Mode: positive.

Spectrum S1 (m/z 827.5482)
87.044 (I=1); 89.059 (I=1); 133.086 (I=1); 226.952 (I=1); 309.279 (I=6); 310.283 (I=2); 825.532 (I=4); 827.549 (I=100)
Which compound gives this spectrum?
Small ions: 89.059 C4H9O2+, 87.044 C4H7O2+. Retention 1220 s.

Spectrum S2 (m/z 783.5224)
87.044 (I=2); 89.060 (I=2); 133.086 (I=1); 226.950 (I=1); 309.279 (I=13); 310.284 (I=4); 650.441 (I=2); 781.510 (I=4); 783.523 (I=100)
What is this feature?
Small ions: 89.060 C4H9O2+, 87.044 C4H7O2+. Retention 1220 s.

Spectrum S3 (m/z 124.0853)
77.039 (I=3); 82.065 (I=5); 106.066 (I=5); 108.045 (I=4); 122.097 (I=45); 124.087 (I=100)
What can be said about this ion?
Small ions: 82.065 C5H8N+, 77.039 C6H5+. Retention 1230 s.

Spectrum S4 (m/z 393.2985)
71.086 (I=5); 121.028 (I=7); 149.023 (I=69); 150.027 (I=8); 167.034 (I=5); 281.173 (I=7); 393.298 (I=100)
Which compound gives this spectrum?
C22H42NaO4+; most likely C22H42O4 as [M+Na]+. No structure assigned. Retention 1240 s.

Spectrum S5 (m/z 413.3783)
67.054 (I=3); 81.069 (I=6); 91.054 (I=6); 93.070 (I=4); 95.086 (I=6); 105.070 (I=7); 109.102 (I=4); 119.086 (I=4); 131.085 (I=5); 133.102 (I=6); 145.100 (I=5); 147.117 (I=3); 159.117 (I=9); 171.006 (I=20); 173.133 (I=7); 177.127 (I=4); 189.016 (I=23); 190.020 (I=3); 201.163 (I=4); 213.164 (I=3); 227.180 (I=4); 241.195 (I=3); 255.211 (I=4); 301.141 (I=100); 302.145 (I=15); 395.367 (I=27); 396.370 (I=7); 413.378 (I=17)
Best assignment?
Neutral losses: H2O to 395.367. Small ions: 173.133 C13H17+, 159.117 C12H15+, 133.102 C10H13+, 131.085 C10H11+, 105.070 C8H9+, 95.086 C7H11+, 91.054 C7H7+, 81.069 C6H9+. Retention 1246 s.

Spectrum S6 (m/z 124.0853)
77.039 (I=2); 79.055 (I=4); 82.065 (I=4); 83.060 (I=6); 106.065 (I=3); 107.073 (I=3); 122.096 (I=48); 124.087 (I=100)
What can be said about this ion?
Small ions: 83.060 C4H7N2+, 82.065 C5H8N+, 79.055 C6H7+. Retention 1284 s.

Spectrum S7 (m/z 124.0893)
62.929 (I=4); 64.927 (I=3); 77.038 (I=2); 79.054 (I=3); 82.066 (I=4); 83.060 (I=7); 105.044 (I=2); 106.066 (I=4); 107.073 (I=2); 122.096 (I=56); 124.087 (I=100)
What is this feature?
Small ions: 82.066 C5H8N+, 79.054 C6H7+. Retention 1290 s.

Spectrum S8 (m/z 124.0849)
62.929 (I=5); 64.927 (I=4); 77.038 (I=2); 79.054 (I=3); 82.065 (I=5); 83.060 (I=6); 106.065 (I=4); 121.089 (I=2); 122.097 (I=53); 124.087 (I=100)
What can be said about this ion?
Small ions: 83.060 C4H7N2+, 82.065 C5H8N+. Retention 1306 s.

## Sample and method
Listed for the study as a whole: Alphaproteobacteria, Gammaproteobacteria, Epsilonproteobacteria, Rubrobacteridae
MS platform: maXis
Extract: acetone extract of biomass
Material: bacterial cells
Method: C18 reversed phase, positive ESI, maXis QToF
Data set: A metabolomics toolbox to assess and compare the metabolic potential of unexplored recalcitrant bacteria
